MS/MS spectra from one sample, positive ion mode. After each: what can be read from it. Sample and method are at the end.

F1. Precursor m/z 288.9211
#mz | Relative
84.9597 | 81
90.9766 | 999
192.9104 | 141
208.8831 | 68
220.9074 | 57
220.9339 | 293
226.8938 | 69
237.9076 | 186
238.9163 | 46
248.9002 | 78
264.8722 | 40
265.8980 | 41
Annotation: Likely inorganic or metal-containing ion. Retention time: 6 s.

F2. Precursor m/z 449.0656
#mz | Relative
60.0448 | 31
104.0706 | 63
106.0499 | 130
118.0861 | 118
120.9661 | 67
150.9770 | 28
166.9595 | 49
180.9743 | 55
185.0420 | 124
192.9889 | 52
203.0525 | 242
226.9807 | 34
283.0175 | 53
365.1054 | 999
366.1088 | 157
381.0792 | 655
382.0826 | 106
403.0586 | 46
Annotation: Fragments with one fitting formula: 118.0861 C5H12NO2+, 106.0499 C3H8NO3+, 104.0706 C4H10NO2+. Formula: undetermined. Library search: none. Retention time: 18 s.

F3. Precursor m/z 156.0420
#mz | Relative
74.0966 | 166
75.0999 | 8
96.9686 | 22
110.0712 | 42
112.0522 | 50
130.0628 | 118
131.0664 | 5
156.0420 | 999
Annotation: Mass differences fit CO2 to 112.0522, C3H9N to 96.9686. Formula: undetermined. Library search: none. Retention time: 16 s.

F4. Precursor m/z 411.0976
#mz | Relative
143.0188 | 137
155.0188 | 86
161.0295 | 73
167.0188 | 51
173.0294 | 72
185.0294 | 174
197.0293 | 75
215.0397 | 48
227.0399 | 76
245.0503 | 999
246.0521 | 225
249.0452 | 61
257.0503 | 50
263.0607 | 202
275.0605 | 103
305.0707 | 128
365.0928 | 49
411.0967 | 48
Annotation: Tentative formulas, best first: C16H19N4O7S+ (score 0.08, explains 100%). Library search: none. Retention time: 17 s.

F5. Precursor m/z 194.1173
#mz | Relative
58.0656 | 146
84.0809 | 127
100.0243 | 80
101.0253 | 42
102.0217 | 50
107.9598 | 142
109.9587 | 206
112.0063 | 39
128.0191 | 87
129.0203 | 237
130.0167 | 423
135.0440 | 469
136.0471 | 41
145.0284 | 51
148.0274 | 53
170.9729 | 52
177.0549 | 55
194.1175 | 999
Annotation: C11H16NO2+; most likely C11H15NO2 as [M+H]+. No structure assigned. Retention time: 13 s.

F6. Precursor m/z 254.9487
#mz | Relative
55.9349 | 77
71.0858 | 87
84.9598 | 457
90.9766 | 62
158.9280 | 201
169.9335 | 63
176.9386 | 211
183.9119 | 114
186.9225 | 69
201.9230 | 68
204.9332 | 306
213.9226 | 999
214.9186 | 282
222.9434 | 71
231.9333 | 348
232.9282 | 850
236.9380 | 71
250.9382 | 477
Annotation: Likely inorganic or metal-containing ion. Retention time: 6 s.

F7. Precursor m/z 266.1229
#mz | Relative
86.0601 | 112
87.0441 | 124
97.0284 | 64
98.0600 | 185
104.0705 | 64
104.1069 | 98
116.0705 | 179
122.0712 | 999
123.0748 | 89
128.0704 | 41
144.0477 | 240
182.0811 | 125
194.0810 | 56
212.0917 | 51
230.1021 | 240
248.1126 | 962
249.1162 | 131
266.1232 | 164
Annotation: The ion is C10H20NO7+. Class: Carboxylic acids and derivatives. Retention time: 19 s.
Assigned peaks: m/z 86.0601 C4H8NO+; m/z 87.0441 C4H7O2+; m/z 97.0284 C5H5O2+; m/z 98.0600 C5H8NO+; m/z 104.0705 C4H10NO2+; m/z 104.1069 C5H14NO+; m/z 116.0705 C5H10NO2+; m/z 128.0704 C6H10NO2+; m/z 182.0811 C9H12NO3+ (CH8O4 lost); m/z 194.0810 C10H12NO3+ (H8O4 lost); m/z 212.0917 C10H14NO4+ (3 H2O lost); m/z 230.1021 C10H16NO5+ (2 H2O lost); m/z 248.1126 C10H18NO6+ (H2O lost); m/z 266.1232 C10H20NO7+ precursor

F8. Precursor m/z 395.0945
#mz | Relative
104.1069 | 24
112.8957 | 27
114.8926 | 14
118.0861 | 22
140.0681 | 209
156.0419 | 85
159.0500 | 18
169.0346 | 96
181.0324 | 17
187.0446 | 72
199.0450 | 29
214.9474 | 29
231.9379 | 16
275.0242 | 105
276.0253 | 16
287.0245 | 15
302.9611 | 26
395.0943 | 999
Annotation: Fragments with one fitting formula: 118.0861 C5H12NO2+, 104.1069 C5H14NO+. Formula: undetermined. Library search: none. Retention time: 17 s.

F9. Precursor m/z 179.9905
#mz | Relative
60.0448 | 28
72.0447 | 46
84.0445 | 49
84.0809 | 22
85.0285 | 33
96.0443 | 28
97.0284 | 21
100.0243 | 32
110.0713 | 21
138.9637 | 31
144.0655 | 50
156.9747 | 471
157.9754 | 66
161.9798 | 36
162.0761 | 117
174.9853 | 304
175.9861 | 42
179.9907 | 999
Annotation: Best ion formula, uncertain: C5H3NNaO5+. May be an in-source fragment. Retention time: 14 s.

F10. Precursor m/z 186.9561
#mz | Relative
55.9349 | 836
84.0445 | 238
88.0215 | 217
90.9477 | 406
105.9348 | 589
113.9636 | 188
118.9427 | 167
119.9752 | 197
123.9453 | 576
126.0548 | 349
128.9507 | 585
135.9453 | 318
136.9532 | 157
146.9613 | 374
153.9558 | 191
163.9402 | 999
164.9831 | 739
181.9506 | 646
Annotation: Likely inorganic or metal-containing ion. Retention time: 5 s.

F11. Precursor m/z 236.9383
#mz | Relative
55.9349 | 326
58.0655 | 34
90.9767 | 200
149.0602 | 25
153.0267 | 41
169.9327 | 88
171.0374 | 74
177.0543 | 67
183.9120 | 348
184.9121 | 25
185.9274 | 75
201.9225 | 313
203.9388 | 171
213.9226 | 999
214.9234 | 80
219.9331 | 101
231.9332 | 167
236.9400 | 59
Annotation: Likely inorganic or metal-containing ion. Retention time: 4 s.

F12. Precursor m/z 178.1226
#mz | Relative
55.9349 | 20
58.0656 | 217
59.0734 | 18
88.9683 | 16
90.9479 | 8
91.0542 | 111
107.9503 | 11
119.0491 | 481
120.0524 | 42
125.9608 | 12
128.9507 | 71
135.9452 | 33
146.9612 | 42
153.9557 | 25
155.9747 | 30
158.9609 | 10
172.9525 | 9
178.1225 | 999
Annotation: [M]+ of C11H16NO; a weak lead is trimethyl(phenacyl)azanium, C[N+](C)(C)CC(=O)c1ccccc1 or something close to it. Retention time: 4 s.
Assigned peaks: m/z 58.0656 C3H8N+; m/z 91.0542 C7H7+ (C4H9NO lost); m/z 119.0491 C8H7O+ (C3H9N lost); m/z 178.1225 C11H16NO+ precursor
Chance of each structure for C11H16NO [M]+: 44% trimethyl(phenacyl)azanium, C[N+](C)(C)CC(=O)c1ccccc1; 56% other

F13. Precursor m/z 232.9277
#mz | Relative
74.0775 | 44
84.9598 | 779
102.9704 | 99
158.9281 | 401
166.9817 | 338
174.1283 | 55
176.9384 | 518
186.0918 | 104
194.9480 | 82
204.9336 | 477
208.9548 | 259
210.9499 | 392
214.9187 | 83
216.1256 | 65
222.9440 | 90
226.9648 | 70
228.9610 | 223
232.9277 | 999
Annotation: Likely inorganic or metal-containing ion. Retention time: 12 s.

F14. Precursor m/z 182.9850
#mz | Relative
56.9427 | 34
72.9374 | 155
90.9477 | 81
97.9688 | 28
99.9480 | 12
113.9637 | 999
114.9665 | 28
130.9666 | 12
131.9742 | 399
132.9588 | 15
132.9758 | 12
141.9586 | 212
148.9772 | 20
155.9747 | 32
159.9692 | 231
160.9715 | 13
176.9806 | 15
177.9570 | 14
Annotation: Likely inorganic or metal-containing ion. Retention time: 5 s.

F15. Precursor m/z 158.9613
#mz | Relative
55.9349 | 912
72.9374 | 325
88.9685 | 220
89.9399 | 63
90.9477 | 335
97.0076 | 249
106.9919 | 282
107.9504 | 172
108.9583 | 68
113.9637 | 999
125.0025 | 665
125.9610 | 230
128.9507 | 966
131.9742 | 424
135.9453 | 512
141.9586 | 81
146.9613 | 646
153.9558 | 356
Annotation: Likely inorganic or metal-containing ion. Retention time: 5 s.

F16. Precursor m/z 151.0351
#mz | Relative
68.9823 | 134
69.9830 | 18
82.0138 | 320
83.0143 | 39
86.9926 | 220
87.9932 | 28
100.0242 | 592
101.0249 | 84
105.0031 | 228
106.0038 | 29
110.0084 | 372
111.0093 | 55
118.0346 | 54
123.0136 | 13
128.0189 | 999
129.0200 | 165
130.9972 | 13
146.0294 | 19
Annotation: Likely magnesium adduct ion: MgC5H7N2O2+. Retention time: 14 s.

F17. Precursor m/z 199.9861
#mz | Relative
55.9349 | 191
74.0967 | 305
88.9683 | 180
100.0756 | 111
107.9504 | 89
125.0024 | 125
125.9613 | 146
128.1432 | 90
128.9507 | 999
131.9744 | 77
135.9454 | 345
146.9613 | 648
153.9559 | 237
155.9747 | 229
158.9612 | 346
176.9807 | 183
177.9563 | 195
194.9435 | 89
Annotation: Likely inorganic or metal-containing ion. Retention time: 6 s.

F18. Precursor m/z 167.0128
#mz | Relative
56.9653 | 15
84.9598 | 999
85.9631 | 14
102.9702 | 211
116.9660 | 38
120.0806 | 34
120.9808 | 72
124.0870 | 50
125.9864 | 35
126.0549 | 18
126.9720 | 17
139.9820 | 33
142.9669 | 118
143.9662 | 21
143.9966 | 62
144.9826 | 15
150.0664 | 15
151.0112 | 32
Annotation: Likely calcium adduct ion: CaC5H7N2O2+. Retention time: 5 s.

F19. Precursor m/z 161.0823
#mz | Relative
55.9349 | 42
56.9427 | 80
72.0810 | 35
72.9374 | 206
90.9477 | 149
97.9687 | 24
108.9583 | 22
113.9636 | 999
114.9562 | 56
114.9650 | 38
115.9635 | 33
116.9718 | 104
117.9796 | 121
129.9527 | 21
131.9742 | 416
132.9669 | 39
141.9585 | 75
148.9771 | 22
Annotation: Likely inorganic or metal-containing ion. Retention time: 2 s.

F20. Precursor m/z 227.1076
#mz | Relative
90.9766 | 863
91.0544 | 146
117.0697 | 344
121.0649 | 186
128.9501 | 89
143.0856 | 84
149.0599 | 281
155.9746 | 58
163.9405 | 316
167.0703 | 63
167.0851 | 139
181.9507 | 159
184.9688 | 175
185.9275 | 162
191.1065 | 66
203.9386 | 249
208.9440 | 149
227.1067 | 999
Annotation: Best ion formula, uncertain: C15H15O2+. The call may need more than this one scan. Retention time: 11 s.

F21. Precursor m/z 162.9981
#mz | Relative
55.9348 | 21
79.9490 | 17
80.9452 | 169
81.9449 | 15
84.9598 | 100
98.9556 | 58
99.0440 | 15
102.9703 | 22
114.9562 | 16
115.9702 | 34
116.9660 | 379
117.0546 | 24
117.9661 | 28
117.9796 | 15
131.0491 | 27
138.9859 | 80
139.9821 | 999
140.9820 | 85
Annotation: Likely inorganic or metal-containing ion. Retention time: 6 s.

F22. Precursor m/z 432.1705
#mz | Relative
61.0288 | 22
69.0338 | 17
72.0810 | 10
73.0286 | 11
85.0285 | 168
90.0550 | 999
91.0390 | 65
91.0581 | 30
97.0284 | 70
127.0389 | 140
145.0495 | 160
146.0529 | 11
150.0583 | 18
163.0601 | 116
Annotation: Best ion formula, uncertain: C15H30NO13+. Retention time: 20 s.
Assigned peaks: m/z 85.0285 C4H5O2+; m/z 91.0390 C3H7O3+; m/z 97.0284 C5H5O2+; m/z 127.0389 C6H7O3+; m/z 145.0495 C6H9O4+; m/z 163.0601 C6H11O5+

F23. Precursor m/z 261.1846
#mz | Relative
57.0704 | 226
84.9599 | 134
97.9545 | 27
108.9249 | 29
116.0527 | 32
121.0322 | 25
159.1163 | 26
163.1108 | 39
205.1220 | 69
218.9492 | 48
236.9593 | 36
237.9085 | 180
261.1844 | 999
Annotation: Best ion formula, uncertain: C17H25O2+. Retention time: 13 s.

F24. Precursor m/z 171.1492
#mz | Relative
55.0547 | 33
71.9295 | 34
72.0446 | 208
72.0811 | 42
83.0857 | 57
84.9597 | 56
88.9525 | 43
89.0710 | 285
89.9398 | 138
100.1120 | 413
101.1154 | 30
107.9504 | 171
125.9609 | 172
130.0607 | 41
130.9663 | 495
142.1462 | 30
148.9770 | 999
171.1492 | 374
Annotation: C9H19N2O+; most likely C9H18N2O as [M+H]+. No structure assigned. Some main peaks are unassigned, so the spectrum may be mixed. Retention time: 4 s.

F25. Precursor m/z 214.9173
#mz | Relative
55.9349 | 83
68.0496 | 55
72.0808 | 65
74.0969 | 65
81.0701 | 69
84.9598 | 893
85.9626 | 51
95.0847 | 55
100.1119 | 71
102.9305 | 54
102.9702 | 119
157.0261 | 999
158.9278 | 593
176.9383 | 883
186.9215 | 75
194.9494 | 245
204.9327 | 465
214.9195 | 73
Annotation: Likely inorganic or metal-containing ion. Retention time: 8 s.

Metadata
Organism: Mus musculus
MS platform: Q Exactive
Study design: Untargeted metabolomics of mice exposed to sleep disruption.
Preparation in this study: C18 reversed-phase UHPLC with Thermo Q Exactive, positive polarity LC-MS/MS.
This injection: method: C18 reversed-phase UHPLC, positive mode, Q Exactive; strain: C57BL/6N; treatment: sleep disruption (group not specified)
Title: ONR MouseStudy
